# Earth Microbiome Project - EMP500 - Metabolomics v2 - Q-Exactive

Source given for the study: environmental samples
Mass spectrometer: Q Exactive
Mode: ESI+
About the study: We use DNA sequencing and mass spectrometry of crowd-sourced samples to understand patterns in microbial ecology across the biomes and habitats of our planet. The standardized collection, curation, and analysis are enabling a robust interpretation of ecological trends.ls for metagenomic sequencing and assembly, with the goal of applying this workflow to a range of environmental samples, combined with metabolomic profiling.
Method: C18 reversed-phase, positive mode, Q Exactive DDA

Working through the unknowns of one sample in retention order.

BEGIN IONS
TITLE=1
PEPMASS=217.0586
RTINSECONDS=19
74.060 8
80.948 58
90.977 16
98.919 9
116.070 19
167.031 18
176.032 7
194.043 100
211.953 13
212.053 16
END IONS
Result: By mass alone: 74.060 C3H8NO+.

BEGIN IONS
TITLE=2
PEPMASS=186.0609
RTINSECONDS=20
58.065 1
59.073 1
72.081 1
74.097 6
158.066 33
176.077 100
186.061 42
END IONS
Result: Losses from the precursor: CO to 158.066.

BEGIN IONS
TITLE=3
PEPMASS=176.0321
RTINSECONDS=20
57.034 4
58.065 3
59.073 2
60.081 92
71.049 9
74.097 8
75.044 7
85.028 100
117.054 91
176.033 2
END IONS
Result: By mass alone: 85.028 C4H5O2+. Possible markers: 85.028 (the acylcarnitine marker).
